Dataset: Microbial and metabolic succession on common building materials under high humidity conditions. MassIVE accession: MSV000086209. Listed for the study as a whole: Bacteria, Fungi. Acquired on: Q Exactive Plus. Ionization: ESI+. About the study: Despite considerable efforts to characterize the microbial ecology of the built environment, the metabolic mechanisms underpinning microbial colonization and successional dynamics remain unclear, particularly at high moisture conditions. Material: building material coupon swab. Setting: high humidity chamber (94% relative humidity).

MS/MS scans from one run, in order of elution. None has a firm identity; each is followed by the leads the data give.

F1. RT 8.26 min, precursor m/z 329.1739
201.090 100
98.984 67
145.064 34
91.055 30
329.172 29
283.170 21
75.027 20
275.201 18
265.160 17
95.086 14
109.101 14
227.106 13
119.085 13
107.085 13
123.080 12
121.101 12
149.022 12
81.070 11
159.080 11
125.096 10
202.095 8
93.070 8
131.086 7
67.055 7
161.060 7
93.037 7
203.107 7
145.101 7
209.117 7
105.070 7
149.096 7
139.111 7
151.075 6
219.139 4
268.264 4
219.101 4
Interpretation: Likely formula C20H24O4 ([M+H]+, ion C20H25O4+). Confidence 0.70.
Peaks:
- 67.055 C5H7+
- 81.070 C6H9+
- 91.055 C7H7+
- 93.070 C7H9+
- 95.086 C7H11+
- 105.070 C8H9+
- 107.085 C8H11+
- 109.101 C8H13+
- 119.085 C9H11+
- 121.101 C9H13+
- 123.080 C8H11O+
- 125.096 C8H13O+
- 131.086 C10H11+ loss of C10H14O4
- 139.111 C9H15O+ loss of C11H10O3
- 145.064 C10H9O+ loss of C10H16O3
- 145.101 C11H13+ loss of C9H12O4
- 149.022 C8H5O3+ loss of C12H20O
- 149.096 C10H13O+ loss of C10H12O3
- 151.075 C9H11O2+ loss of C11H14O2
- 159.080 C11H11O+ loss of C9H14O3
- 161.060 C10H9O2+ loss of C10H16O2
- 201.090 C13H13O2+ loss of C7H12O2
- 203.107 C13H15O2+ loss of C7H10O2
- 209.117 C12H17O3+ loss of C8H8O
- 219.139 C14H19O2+ loss of C6H6O2
- 227.106 C15H15O2+ loss of C5H10O2
- 283.170 C19H23O2+ loss of CH2O2
- 329.172 C20H25O4+ precursor

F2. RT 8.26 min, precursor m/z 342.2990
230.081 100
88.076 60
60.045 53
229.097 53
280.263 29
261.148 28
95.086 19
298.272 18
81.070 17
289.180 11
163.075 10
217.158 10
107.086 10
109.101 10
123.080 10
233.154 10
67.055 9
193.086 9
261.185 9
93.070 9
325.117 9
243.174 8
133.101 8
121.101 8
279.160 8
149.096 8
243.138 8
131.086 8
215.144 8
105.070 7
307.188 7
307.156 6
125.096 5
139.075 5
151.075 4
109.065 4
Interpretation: Ion formula probably C20H40NO3+.

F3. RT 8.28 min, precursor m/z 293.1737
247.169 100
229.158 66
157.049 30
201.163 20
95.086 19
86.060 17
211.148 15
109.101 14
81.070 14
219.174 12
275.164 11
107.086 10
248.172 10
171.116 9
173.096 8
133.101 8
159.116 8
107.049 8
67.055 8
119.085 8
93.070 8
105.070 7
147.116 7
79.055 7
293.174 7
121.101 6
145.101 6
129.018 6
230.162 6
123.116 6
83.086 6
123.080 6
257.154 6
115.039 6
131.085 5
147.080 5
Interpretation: Likely formula C17H24O4 ([M+H]+, ion C17H25O4+). Confidence 0.86.
Ranked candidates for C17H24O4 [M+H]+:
- Aquilarabietic acid K, CC1(C(=O)O)CCCC2(C)C3CCC(=O)CC3C(=O)CC12: 0.21
- CC1(C(=O)O)CCCC2(C)C1CCC13OC1C(=O)CCC23: 0.04
- something else: 0.75
Peaks:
- 67.055 C5H7+
- 79.055 C6H7+
- 81.070 C6H9+
- 83.086 C6H11+
- 93.070 C7H9+
- 95.086 C7H11+ loss of C10H14O4
- 105.070 C8H9+ loss of C9H16O4
- 107.049 C7H7O+ loss of C10H18O3
- 107.086 C8H11+ loss of C9H14O4
- 109.101 C8H13+ loss of C9H12O4
- 115.039 C5H7O3+ loss of C12H18O
- 119.085 C9H11+ loss of C8H14O4
- 121.101 C9H13+ loss of C8H12O4
- 123.080 C8H11O+ loss of C9H14O3
- 123.116 C9H15+ loss of C8H10O4
- 129.018 C5H5O4+ loss of C12H20
- 131.085 C10H11+ loss of C7H14O4
- 133.101 C10H13+ loss of C7H12O4
- 145.101 C11H13+ loss of C6H12O4
- 147.080 C10H11O+ loss of C7H14O3
- 147.116 C11H15+ loss of C6H10O4
- 157.049 C7H9O4+ loss of C10H16
- 159.116 C12H15+ loss of C5H10O4
- 171.116 C13H15+ loss of C4H10O4
- 173.096 C12H13O+ loss of C5H12O3
- 201.163 C15H21+ loss of C2H4O4
- 211.148 C16H19+ loss of CH6O4
- 219.174 C15H23O+ loss of C2H2O3
- 229.158 C16H21O+ loss of CH2O2 + H2O
- 247.169 C16H23O2+ loss of CH2O2
- 257.154 C17H21O2+ loss of 2 H2O
- 275.164 C17H23O3+ loss of H2O
- 293.174 C17H25O4+ precursor

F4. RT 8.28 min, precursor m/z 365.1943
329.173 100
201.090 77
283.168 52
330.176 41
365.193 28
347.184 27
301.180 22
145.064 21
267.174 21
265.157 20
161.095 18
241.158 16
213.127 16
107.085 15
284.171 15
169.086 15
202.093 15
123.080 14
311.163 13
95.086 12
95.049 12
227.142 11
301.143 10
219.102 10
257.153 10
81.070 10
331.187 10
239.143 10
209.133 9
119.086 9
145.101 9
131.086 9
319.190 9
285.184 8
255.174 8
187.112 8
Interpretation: Likely formula C20H28O6 ([M+H]+, ion C20H29O6+). Confidence 0.91.
Peaks:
- 81.070 C6H9+
- 95.049 C6H7O+
- 95.086 C7H11+
- 107.085 C8H11+
- 119.086 C9H11+
- 123.080 C8H11O+
- 131.086 C10H11+
- 145.064 C10H9O+
- 145.101 C11H13+
- 161.095 C11H13O+
- 169.086 C9H13O3+ loss of C11H16O3
- 187.112 C13H15O+ loss of C7H14O5
- 201.090 C13H13O2+ loss of C7H16O4
- 213.127 C15H17O+ loss of C5H12O5
- 219.102 C13H15O3+ loss of C7H14O3
- 227.142 C16H19O+ loss of C4H10O5
- 239.143 C17H19O+ loss of C3H10O5
- 241.158 C17H21O+ loss of C3H8O5
- 255.174 C18H23O+ loss of C2H6O5
- 257.153 C17H21O2+ loss of C3H8O4
- 267.174 C19H23O+ loss of CH6O5
- 285.184 C19H25O2+ loss of CH4O4
- 301.143 C18H21O4+ loss of C2H8O2
- 301.180 C19H25O3+ loss of CH2O2 + H2O
- 311.163 C20H23O3+ loss of 3 H2O
- 319.190 C19H27O4+ loss of CH2O2
- 347.184 C20H27O5+ loss of H2O
- 365.193 C20H29O6+ precursor

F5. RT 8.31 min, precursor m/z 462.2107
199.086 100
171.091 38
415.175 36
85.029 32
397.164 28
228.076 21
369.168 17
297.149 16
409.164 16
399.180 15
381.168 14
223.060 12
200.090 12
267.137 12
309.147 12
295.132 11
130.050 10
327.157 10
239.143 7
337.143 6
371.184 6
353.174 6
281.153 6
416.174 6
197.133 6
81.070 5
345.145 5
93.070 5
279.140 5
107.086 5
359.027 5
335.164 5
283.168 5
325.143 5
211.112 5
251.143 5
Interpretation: Ion formula probably C24H32NO8+. Confidence 0.85.
Peaks:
- 81.070 C6H9+
- 85.029 C4H5O2+
- 93.070 C7H9+
- 107.086 C8H11+
- 197.133 C15H17+
- 211.112 C15H15O+
- 223.060 C11H11O5+
- 239.143 C17H19O+
- 251.143 C18H19O+
- 267.137 C18H19O2+ loss of C6H13NO6
- 281.153 C19H21O2+ loss of C5H11NO6
- 283.168 C19H23O2+ loss of C5H9NO6
- 295.132 C19H19O3+ loss of C5H13NO5
- 297.149 C19H21O3+ loss of C5H11NO5
- 309.147 C20H21O3+ loss of C4H11NO5
- 325.143 C20H21O4+ loss of C4H11NO4
- 335.164 C22H23O3+ loss of C2H9NO5
- 337.143 C21H21O4+ loss of C3H11NO4
- 353.174 C22H25O4+ loss of C2H7NO4
- 369.168 C22H25O5+ loss of C2H7NO3
- 371.184 C22H27O5+ loss of C2H5NO3
- 381.168 C23H25O5+ loss of CH7NO3
- 397.164 C23H25O6+ loss of CH7NO2
- 399.180 C23H27O6+ loss of CH5NO2
- 409.164 C24H25O6+ loss of 2 H2O + NH3
- 415.175 C23H27O7+ loss of CH5NO

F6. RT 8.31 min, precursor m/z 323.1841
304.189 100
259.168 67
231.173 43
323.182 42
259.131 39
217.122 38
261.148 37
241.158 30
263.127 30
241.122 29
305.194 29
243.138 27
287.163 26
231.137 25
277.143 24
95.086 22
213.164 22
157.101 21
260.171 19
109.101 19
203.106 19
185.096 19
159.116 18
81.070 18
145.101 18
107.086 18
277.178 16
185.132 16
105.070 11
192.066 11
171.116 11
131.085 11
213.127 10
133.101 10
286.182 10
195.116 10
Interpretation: Likely formula C18H26O5 ([M+H]+, ion C18H27O5+). Confidence 0.90.
Peaks:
- 81.070 C6H9+
- 95.086 C7H11+
- 105.070 C8H9+
- 107.086 C8H11+
- 109.101 C8H13+
- 131.085 C10H11+ loss of C8H16O5
- 133.101 C10H13+ loss of C8H14O5
- 145.101 C11H13+ loss of C7H14O5
- 157.101 C12H13+ loss of C6H14O5
- 159.116 C12H15+ loss of C6H12O5
- 171.116 C13H15+ loss of C5H12O5
- 185.132 C14H17+ loss of C4H10O5
- 195.116 C15H15+ loss of C3H12O5
- 203.106 C13H15O2+ loss of C5H12O3
- 213.127 C15H17O+ loss of C3H10O4
- 213.164 C16H21+ loss of C2H6O5
- 217.122 C14H17O2+ loss of C4H10O3
- 231.137 C15H19O2+ loss of C3H8O3
- 241.122 C16H17O2+ loss of C2H10O3
- 241.158 C17H21O+ loss of CH6O4
- 243.138 C16H19O2+ loss of C2H8O3
- 259.168 C17H23O2+ loss of CH2O2 + H2O
- 261.148 C16H21O3+ loss of C2H6O2
- 263.127 C15H19O4+ loss of C3H8O
- 277.143 C16H21O4+ loss of C2H6O
- 287.163 C18H23O3+ loss of 2 H2O
- 323.182 C18H27O5+ precursor

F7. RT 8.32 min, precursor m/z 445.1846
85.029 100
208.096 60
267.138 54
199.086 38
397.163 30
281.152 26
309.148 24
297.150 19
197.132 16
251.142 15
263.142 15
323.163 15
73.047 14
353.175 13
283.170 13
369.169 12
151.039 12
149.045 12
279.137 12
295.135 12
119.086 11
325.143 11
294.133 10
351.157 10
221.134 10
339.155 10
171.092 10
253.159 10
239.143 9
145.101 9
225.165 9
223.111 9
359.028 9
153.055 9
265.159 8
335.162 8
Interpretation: Likely Purpurogenolide E, CC1OC2OC(=O)C3(C)CC4=C(CO)C5=C(CC(=O)C4(C)C(C1=O)C23)C(C)(C)OC(=O)C5 (C24H28O8, [M+H]+). Confidence 0.83.
Ranked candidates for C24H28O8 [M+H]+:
- Purpurogenolide E, CC1OC2OC(=O)C3(C)CC4=C(CO)C5=C(CC(=O)C4(C)C(C1=O)C23)C(C)(C)OC(=O)C5: 0.83
- something else: 0.17
Peaks:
- 85.029 C4H5O2+
- 119.086 C9H11+
- 145.101 C11H13+
- 149.045 C5H9O5+
- 151.039 C8H7O3+
- 153.055 C8H9O3+
- 197.132 C15H17+
- 223.111 C16H15O+
- 239.143 C17H19O+
- 251.142 C18H19O+ loss of C6H10O7
- 253.159 C18H21O+ loss of C6H8O7
- 263.142 C19H19O+ loss of C5H10O7
- 265.159 C19H21O+ loss of C5H8O7
- 267.138 C18H19O2+ loss of C6H10O6
- 279.137 C19H19O2+ loss of C5H10O6
- 309.148 C20H21O3+ loss of C4H8O5
- 323.163 C21H23O3+ loss of C3H6O5
- 325.143 C20H21O4+ loss of C4H8O4
- 353.175 C22H25O4+ loss of C2H4O4
- 369.169 C22H25O5+ loss of C2H4O3

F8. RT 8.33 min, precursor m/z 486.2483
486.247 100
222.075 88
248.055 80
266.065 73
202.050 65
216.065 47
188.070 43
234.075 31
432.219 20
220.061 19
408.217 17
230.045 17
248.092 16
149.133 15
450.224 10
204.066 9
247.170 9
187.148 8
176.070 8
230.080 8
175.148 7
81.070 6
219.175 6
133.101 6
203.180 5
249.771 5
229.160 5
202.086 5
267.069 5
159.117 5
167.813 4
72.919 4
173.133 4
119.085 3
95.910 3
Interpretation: Losses from the precursor: 3 H2O to 432.219. Fragments with one fitting formula: 159.117 C12H15+, 149.133 C11H17+, 133.101 C10H13+, 81.070 C6H9+. Ranked ion formulas (unconfirmed): C27H36NO7+ 0.21. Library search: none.

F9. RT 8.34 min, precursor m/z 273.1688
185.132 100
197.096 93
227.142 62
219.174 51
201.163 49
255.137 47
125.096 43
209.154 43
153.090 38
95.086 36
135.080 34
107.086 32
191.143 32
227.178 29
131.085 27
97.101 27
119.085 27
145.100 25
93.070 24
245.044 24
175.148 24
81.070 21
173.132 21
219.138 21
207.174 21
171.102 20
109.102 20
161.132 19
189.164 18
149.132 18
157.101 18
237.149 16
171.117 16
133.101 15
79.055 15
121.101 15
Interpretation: Likely formula C14H24O5 ([M+H]+, ion C14H25O5+). Confidence 0.76.
Ranked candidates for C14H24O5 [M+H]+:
- O=C(O)CCCCCCCC(=O)CCCCC(=O)O (in silico): 0.13
- something else: 0.87
Peaks:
- 79.055 C6H7+ loss of C8H18O5
- 81.070 C6H9+ loss of C8H16O5
- 93.070 C7H9+ loss of C7H16O5
- 95.086 C7H11+ loss of C7H14O5
- 97.101 C7H13+ loss of C7H12O5
- 107.086 C8H11+ loss of C6H14O5
- 109.102 C8H13+ loss of C6H12O5
- 119.085 C9H11+ loss of C5H14O5
- 121.101 C9H13+ loss of C5H12O5
- 125.096 C8H13O+ loss of C6H12O4
- 131.085 C10H11+ loss of C4H14O5
- 133.101 C10H13+ loss of C4H12O5
- 135.080 C9H11O+ loss of C5H14O4
- 145.100 C11H13+ loss of C3H12O5
- 149.132 C11H17+ loss of C3H8O5
- 153.090 C9H13O2+ loss of C5H12O3
- 157.101 C12H13+ loss of C2H12O5
- 161.132 C12H17+ loss of C2H8O5
- 171.102 C9H15O3+ loss of C5H10O2
- 171.117 C13H15+ loss of CH10O5
- 173.132 C13H17+ loss of CH8O5
- 175.148 C13H19+ loss of CH6O5
- 191.143 C13H19O+ loss of CH6O4
- 209.154 C13H21O2+ loss of CH2O2 + H2O
- 219.138 C14H19O2+ loss of 3 H2O
- 237.149 C14H21O3+ loss of 2 H2O

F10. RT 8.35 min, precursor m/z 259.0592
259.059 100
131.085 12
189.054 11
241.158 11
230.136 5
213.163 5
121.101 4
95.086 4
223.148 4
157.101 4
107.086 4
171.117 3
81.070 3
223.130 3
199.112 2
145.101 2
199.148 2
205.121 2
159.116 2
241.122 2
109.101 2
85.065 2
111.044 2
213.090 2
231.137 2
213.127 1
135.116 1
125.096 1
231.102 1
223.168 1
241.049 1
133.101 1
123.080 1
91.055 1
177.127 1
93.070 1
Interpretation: Losses from the precursor: H2O to 241.049. Fragments with one fitting formula: 131.085 C10H11+, 111.044 C6H7O2+, 107.086 C8H11+, 93.070 C7H9+, 91.055 C7H7+, 85.065 C5H9O+, 81.070 C6H9+. Formula: undetermined. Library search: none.

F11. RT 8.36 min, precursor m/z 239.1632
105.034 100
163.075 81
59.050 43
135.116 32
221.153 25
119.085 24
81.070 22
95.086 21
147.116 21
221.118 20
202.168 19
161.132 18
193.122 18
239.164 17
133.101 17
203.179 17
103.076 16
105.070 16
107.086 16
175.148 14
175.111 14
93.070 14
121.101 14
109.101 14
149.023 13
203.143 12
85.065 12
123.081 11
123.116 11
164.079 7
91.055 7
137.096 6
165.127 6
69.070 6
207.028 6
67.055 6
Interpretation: Likely formula C14H22O3 ([M+H]+, ion C14H23O3+). Confidence 0.90.
Peaks:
- 59.050 C3H7O+ loss of C11H16O2
- 67.055 C5H7+ loss of C9H16O3
- 69.070 C5H9+ loss of C9H14O3
- 81.070 C6H9+ loss of C8H14O3
- 85.065 C5H9O+ loss of C9H14O2
- 91.055 C7H7+ loss of C7H16O3
- 93.070 C7H9+ loss of C7H14O3
- 95.086 C7H11+ loss of C7H12O3
- 103.076 C5H11O2+ loss of C9H12O
- 105.034 C7H5O+ loss of C7H18O2
- 105.070 C8H9+ loss of C6H14O3
- 107.086 C8H11+ loss of C6H12O3
- 109.101 C8H13+ loss of C6H10O3
- 119.085 C9H11+ loss of C5H12O3
- 121.101 C9H13+ loss of C5H10O3
- 123.081 C8H11O+ loss of C6H12O2
- 123.116 C9H15+ loss of C5H8O3
- 133.101 C10H13+ loss of C4H10O3
- 135.116 C10H15+ loss of C4H8O3
- 137.096 C9H13O+ loss of C5H10O2
- 147.116 C11H15+ loss of C3H8O3
- 161.132 C12H17+ loss of C2H6O3
- 165.127 C11H17O+ loss of C3H6O2
- 175.111 C12H15O+ loss of C2H8O2
- 175.148 C13H19+ loss of CH2O2 + H2O
- 193.122 C12H17O2+ loss of C2H6O
- 203.143 C14H19O+ loss of 2 H2O
- 221.153 C14H21O2+ loss of H2O
- 239.164 C14H23O3+ precursor

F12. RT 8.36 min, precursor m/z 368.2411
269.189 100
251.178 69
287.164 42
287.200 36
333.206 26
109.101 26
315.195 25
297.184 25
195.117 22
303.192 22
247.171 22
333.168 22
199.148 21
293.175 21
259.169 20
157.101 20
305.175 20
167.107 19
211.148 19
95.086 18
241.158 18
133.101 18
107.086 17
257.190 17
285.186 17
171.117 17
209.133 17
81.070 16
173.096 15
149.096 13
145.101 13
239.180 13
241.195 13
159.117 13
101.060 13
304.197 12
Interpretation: Likely formula C20H30O5 ([M+NH4]+, ion C20H34NO5+). Confidence 0.89.
Peaks:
- 81.070 C6H9+
- 95.086 C7H11+
- 101.060 C5H9O2+
- 107.086 C8H11+
- 109.101 C8H13+
- 133.101 C10H13+
- 145.101 C11H13+
- 149.096 C10H13O+
- 157.101 C12H13+
- 159.117 C12H15+
- 167.107 C10H15O2+
- 171.117 C13H15+ loss of C7H19NO5
- 173.096 C12H13O+ loss of C8H21NO4
- 195.117 C15H15+ loss of C5H19NO5
- 199.148 C15H19+ loss of C5H15NO5
- 239.180 C18H23+ loss of C2H11NO5
- 241.158 C17H21O+ loss of C3H13NO4
- 241.195 C18H25+ loss of C2H9NO5
- 251.178 C19H23+ loss of CH11NO5
- 257.190 C18H25O+ loss of C2H9NO4
- 259.169 C17H23O2+ loss of C3H11NO3
- 269.189 C19H25O+ loss of CH9NO4
- 287.164 C18H23O3+ loss of C2H11NO2
- 287.200 C19H27O2+ loss of CH7NO3
- 293.175 C17H25O4+ loss of C3H9NO
- 297.184 C20H25O2+ loss of H9NO3
- 305.175 C18H25O4+ loss of C2H9NO
- 315.195 C20H27O3+ loss of 2 H2O + NH3
- 333.206 C20H29O4+ loss of H2O + NH3

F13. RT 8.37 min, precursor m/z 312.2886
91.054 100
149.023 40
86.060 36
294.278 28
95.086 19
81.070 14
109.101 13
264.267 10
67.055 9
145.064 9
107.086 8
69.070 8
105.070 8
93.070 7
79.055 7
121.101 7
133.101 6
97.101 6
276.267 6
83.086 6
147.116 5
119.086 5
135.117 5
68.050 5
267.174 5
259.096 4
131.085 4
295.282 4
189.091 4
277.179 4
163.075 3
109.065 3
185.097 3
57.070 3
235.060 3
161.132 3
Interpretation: A weak lead: SPB 19:2;O2, C19H37NO2, [M+H]+. Confidence 0.81.
Peaks:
- 67.055 C5H7+
- 68.050 C4H6N+
- 69.070 C5H9+
- 79.055 C6H7+
- 81.070 C6H9+
- 83.086 C6H11+
- 86.060 C4H8NO+
- 91.054 C7H7+
- 93.070 C7H9+
- 95.086 C7H11+
- 97.101 C7H13+
- 105.070 C8H9+
- 107.086 C8H11+
- 109.101 C8H13+
- 119.086 C9H11+ loss of C10H27NO2
- 121.101 C9H13+ loss of C10H25NO2
- 133.101 C10H13+ loss of C9H25NO2
- 135.117 C10H15+ loss of C9H23NO2
- 147.116 C11H15+ loss of C8H23NO2
- 264.267 C18H34N+ loss of CH4O2
- 294.278 C19H36NO+ loss of H2O

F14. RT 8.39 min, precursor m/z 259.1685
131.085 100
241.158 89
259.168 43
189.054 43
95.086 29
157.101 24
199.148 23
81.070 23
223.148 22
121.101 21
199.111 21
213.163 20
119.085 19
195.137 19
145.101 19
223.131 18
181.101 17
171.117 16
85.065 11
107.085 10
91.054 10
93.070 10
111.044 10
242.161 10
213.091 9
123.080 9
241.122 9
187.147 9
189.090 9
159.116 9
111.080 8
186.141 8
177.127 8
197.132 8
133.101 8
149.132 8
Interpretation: Likely formula C17H22O2 ([M+H]+, ion C17H23O2+). Confidence 0.76.
Peaks:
- 81.070 C6H9+ loss of C11H14O2
- 85.065 C5H9O+ loss of C12H14O
- 91.054 C7H7+ loss of C10H16O2
- 93.070 C7H9+ loss of C10H14O2
- 95.086 C7H11+ loss of C10H12O2
- 107.085 C8H11+ loss of C9H12O2
- 111.044 C6H7O2+ loss of C11H16
- 111.080 C7H11O+ loss of C10H12O
- 119.085 C9H11+ loss of C8H12O2
- 121.101 C9H13+ loss of C8H10O2
- 123.080 C8H11O+ loss of C9H12O
- 131.085 C10H11+ loss of C7H12O2
- 133.101 C10H13+ loss of C7H10O2
- 145.101 C11H13+ loss of C6H10O2
- 149.132 C11H17+ loss of C6H6O2
- 157.101 C12H13+ loss of C5H10O2
- 159.116 C12H15+ loss of C5H8O2
- 171.117 C13H15+ loss of C4H8O2
- 177.127 C12H17O+ loss of C5H6O
- 181.101 C14H13+ loss of C3H10O2
- 187.147 C14H19+ loss of C3H4O2
- 189.090 C12H13O2+ loss of C5H10
- 195.137 C12H19O2+ loss of C5H4
- 197.132 C15H17+ loss of C2H6O2
- 199.111 C14H15O+ loss of C3H8O
- 199.148 C15H19+ loss of C2H4O2
- 223.148 C17H19+ loss of 2 H2O
- 241.158 C17H21O+ loss of H2O
- 259.168 C17H23O2+ precursor

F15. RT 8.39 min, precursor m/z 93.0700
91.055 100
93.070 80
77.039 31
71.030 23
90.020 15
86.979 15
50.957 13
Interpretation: Ion formula probably C7H9+. A better scan would help confirm this.

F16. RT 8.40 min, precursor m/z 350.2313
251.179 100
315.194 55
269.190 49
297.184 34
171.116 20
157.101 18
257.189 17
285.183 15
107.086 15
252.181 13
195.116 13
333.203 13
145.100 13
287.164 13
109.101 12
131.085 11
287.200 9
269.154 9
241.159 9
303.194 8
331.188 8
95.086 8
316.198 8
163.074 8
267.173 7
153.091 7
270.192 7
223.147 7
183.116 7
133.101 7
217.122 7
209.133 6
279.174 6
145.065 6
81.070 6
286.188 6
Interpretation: [M+NH4]+ of C20H28O4; a weak lead is CC(C)(O)c1ccc2c(c1)C(O)CC1C(C)(C(=O)O)CCCC21C or something close to it. A better scan would help confirm this. Confidence 0.52.
Ranked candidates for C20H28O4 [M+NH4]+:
- CC(C)(O)c1ccc2c(c1)C(O)CC1C(C)(C(=O)O)CCCC21C: 0.18
- CC(CO)c1ccc2c(c1)C(O)CC1C(C)(C(=O)O)CCCC21C: 0.04
- 1beta,7beta-Dihydroxydehydroabietic acid, CC(C)c1ccc2c(c1)C(O)CC1C(C)(C(=O)O)CCC(O)C21C: 0.03
- something else: 0.75
Peaks:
- 81.070 C6H9+
- 95.086 C7H11+
- 107.086 C8H11+
- 109.101 C8H13+
- 131.085 C10H11+
- 133.101 C10H13+
- 145.065 C10H9O+
- 145.100 C11H13+
- 153.091 C9H13O2+ loss of C11H19NO2
- 157.101 C12H13+ loss of C8H19NO4
- 163.074 C10H11O2+ loss of C10H21NO2
- 171.116 C13H15+ loss of C7H17NO4
- 183.116 C14H15+ loss of C6H17NO4
- 217.122 C14H17O2+ loss of C6H15NO2
- 223.147 C17H19+ loss of C3H13NO4
- 241.159 C17H21O+ loss of C3H11NO3
- 251.179 C19H23+ loss of CH9NO4
- 257.189 C18H25O+ loss of C2H7NO3
- 267.173 C19H23O+ loss of CH9NO3
- 269.154 C18H21O2+ loss of C2H11NO2
- 269.190 C19H25O+ loss of CH7NO3
- 279.174 C20H23O+ loss of H9NO3
- 287.164 C18H23O3+ loss of C2H9NO
- 287.200 C19H27O2+ loss of CH5NO2
- 297.184 C20H25O2+ loss of 2 H2O + NH3
